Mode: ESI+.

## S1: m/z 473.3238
119.0856:57[C9H11+] 133.1013:100 135.1163:57 145.1012:77 161.1311:57 173.1335:59 187.1486:80[C14H19+] 189.1635:65[C14H21+] 203.1424:61[C14H19O+] 285.1826:96
Identity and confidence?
Ion formula C29H45O5+; adduct and structure open. This scan alone may not settle the call. RT = 296 s

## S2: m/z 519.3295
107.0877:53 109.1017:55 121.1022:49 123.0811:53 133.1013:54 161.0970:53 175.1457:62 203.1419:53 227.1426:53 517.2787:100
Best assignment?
Ion formula probably C30H47O7+. RT = 297 s

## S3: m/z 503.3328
109.1001:39[C8H13+] 119.0844:41 133.1006:46 135.1175:44 145.1006:39 171.1163:38[C13H15+] 173.1313:38 187.1490:40 485.3251:100[C28H46NaO5+ (H2O lost)] 503.3269:40
Annotation?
Ion formula probably C28H48NaO6+. RT = 299 s

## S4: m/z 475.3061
109.1014:67[C8H13+] 121.1003:75 133.1007:72 135.1159:66 145.1003:69 147.1165:64 159.1160:69[C12H15+] 161.1341:73 175.1088:57 189.1644:100[C14H21+]
What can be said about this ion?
Ion formula probably C28H43O6+. RT = 302 s.
Candidates for C28H42O6 [M+H]+, with the chance of each: Ambruticin, CCC1OC(C(C)=CC(C)C=CC2C(C)C2C=CC2OC(CC(=O)O)CC(O)C2O)CC=C1C 23%; CC(=O)OCC12CCCC(C)(C)C1CCC1(C)C2CC2OC(=O)C3C(C(C)=O)C(O)CC1C23C 6%; not listed 71%

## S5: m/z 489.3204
107.0861:26[C8H11+] 109.1013:100[C8H13+] 133.1013:27 135.1168:29 161.0968:29[C11H13O+] 175.1113:25[C12H15O+] 175.1483:24[C13H19+] 189.0912:52[C12H13O2+] 203.1067:55[C13H15O2+] 203.1803:32[C15H23+]
Which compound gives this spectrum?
Ion formula probably C29H45O6+. RT = 303 s.
Candidates for C29H44O6 [M+H]+, with the chance of each: CC1(C)CCC2(C(=O)O)CCC3=C(CCC4C3(C)CCC3C4(C)CC(O)C(O)C3(C)C(=O)O)C2C1 19%; antcin K, C=C(CCC(C)C1CCC2C3=C(C(=O)CC21C)C1(C)CCC(O)C(C)(O)C1CC3O)C(C)C(=O)O 3%; not listed 78%

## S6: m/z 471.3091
109.1014:100[C8H13+] 119.0848:36[C9H11+] 121.1027:38 135.1176:44 161.0967:45[C11H13O+] 173.1305:31 175.1114:34[C12H15O+] 189.0918:44[C12H13O2+] 203.1065:54[C13H15O2+] 229.1215:30[C15H17O2+]
Best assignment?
Ion formula C29H43O5+; adduct and structure open. This scan alone may not settle the call. RT = 303 s

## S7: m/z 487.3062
109.1017:70[C8H13+] 133.1012:66 135.1157:68 155.1423:92[C10H19O+] 165.0910:94[C10H13O2+] 189.1651:70 201.1282:100[C14H17O+] 203.1781:93 209.0969:67[C15H13O+] 215.1431:68[C15H19O+]
Annotation?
Ion formula probably C29H43O6+. This scan alone may not settle the call. RT = 307 s

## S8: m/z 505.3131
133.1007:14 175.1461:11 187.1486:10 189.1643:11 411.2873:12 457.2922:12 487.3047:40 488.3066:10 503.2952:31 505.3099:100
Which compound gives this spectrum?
Mass differences fit H2O to 487.3047. Formula candidates: C27H46NaO7+ (73% of fragment height). Top candidate: [M+Na]+ of C27H46O7. If C27H46NaO7+: peaks explained: 487.3047 C27H44NaO6+, 457.2922 C26H42NaO5+, 189.1643 C14H21+, 187.1486 C14H19+. RT = 310 s

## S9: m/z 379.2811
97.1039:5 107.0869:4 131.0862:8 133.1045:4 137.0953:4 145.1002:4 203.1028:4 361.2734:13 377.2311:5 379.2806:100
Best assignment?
Small ions: 131.0862 C10H11+. RT = 314 s

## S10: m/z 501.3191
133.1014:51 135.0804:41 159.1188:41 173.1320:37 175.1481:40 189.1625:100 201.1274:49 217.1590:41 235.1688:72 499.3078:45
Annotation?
Small ions: 173.1320 C13H17+, 135.0804 C9H11O+. RT = 315 s

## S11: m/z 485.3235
147.1162:99 159.1168:87[C12H15+] 161.1326:73[C12H17+] 173.1307:93 175.1460:100 189.1632:87[C14H21+] 235.1694:91[C15H23O2+] 411.2938:74 441.2971:80 485.3228:93[C30H45O5+ (precursor)]
Identity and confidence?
C30H45O5+; most likely C30H44O5 as [M+H]+. No structure assigned. This scan alone may not settle the call. RT = 318 s

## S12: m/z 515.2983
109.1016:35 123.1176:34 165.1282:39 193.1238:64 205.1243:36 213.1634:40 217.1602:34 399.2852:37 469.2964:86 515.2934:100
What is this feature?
Small ions: 123.1176 C9H15+, 109.1016 C8H13+. RT = 322 s

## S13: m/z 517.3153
311.1981:26 357.2056:100[C22H29O4+] 358.2078:28 369.2044:37[C23H29O4+] 389.1946:14[C22H29O6+] 407.2970:13 453.2993:44[C29H41O4+ (CH2O2 + H2O lost)] 499.3030:58[C30H43O6+ (H2O lost)] 500.3058:15 517.3107:19[C30H45O7+ (precursor)]
What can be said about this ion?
C30H45O7+; most likely C30H44O7 as [M+H]+. No structure assigned. RT = 329 s

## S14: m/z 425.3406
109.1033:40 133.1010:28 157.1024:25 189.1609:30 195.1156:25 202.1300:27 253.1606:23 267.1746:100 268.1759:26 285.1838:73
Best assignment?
Ion formula C29H45O2+; adduct and structure open. RT = 329 s

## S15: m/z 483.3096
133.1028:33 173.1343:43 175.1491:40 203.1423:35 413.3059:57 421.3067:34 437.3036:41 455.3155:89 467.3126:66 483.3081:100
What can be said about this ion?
Ion formula C30H43O5+; adduct and structure open. This ion alone may not settle the call. RT = 332 s

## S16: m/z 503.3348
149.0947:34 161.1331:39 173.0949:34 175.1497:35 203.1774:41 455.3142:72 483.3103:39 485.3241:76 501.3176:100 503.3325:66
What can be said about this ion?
Mass differences fit H2O to 485.3241. Small ions: 161.1331 C12H17+. RT = 336 s

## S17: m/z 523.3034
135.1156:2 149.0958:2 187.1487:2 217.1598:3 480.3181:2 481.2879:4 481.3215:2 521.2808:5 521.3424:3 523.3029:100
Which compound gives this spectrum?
Ion formula probably C30H44NaO6+. This scan alone may not settle the call. RT = 337 s

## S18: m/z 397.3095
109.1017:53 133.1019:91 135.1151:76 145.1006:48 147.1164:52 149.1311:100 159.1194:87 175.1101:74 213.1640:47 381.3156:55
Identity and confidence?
Ion formula probably C27H41O2+. RT = 339 s

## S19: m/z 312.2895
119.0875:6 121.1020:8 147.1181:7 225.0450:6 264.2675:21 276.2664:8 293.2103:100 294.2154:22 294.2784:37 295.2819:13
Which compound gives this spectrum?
Ion formula C19H38NO2+; adduct and structure open. Some main peaks are unassigned, so the spectrum may be mixed. RT = 340 s

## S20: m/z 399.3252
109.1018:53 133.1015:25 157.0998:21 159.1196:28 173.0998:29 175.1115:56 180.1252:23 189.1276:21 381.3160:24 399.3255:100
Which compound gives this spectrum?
Ion formula C27H43O2+; adduct and structure open. RT = 340 s

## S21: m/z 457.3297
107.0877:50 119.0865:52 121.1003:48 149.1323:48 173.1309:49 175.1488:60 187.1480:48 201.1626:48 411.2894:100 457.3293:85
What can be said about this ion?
Ion formula C29H45O4+; adduct and structure open. RT = 343 s

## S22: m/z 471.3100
109.1019:64[C8H13+] 121.1007:63 133.1014:100 147.1160:93 159.0801:94[C11H11O+] 161.1326:83[C12H17+] 175.1493:74 187.1490:77 189.1639:95[C14H21+] 201.1631:74[C15H21+]
Which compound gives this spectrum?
C29H43O5+; most likely C29H42O5 as [M+H]+. No structure assigned. RT = 345 s

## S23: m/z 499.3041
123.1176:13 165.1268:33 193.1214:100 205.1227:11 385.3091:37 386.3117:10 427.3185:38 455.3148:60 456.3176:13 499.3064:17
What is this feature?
Mass differences fit CO2 to 455.3148. RT = 346 s

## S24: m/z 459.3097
109.1009:67[C8H13+] 133.1010:54 135.1169:62 241.1205:83 255.1365:62[C17H19O2+] 259.1328:48[C16H19O3+] 269.1544:55[C18H21O2+] 301.1418:49[C18H21O4+] 395.2946:65[C27H39O2+ (CH2O2 + H2O lost)] 441.3010:100[C28H41O4+ (H2O lost)]
What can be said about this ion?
Ion formula probably C28H43O5+. RT = 349 s

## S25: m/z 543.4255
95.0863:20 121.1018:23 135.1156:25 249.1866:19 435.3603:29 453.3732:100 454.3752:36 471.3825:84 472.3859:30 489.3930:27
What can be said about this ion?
Mass differences fit 3 H2O to 489.3930. RT = 351 s

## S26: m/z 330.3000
95.0854:25[C7H11+] 109.1017:13[C8H13+] 254.2825:15 264.2700:40 270.2791:19[C17H36NO+ (C2H4O2 lost)] 282.2785:100[C18H36NO+ (CH4O2 lost)] 294.2778:20[C19H36NO+ (2 H2O lost)] 295.2759:17 300.2948:21 312.2869:14
What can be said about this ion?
Ion formula C19H40NO3+; adduct and structure open. This scan alone may not settle the call. RT = 351 s

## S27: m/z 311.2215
109.1018:18[C8H13+] 121.0993:13 123.1186:29 137.1306:18 147.1177:20 161.1313:15 249.2594:26 275.2000:13[C18H27O2+ (2 H2O lost)] 293.2112:100[C18H29O3+ (H2O lost)] 294.2107:24
Which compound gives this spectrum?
C18H31O4+; most likely C18H30O4 as [M+H]+. No structure assigned. RT = 352 s

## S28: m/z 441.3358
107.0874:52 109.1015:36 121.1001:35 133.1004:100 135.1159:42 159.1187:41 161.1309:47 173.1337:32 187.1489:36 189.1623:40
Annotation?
Ion formula C29H45O3+; adduct and structure open. RT = 352 s

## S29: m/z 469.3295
161.1314:43[C12H17+] 173.1325:52[C13H17+] 175.1468:62 187.1470:42[C14H19+] 201.1639:43[C15H21+] 215.1425:47[C15H19O+] 219.1725:59 233.1534:79[C15H21O2+] 453.3355:100 469.3302:58[C30H45O4+ (precursor)]
What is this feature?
Ion formula C30H45O4+; adduct and structure open. RT = 354 s

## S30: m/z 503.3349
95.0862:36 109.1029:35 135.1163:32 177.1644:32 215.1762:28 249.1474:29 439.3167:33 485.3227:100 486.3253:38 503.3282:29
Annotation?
Ion formula probably C30H47O6+. RT = 358 s

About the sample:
Sample origin: Atta texana
Acquired on: maXis
Sample metadata: method: C18 reversed phase LC, maXis Q-TOF, ESI positive; setting: fungus garden layer D; material: fungus garden; extract: dichloromethane-methanol (2:1)
Title: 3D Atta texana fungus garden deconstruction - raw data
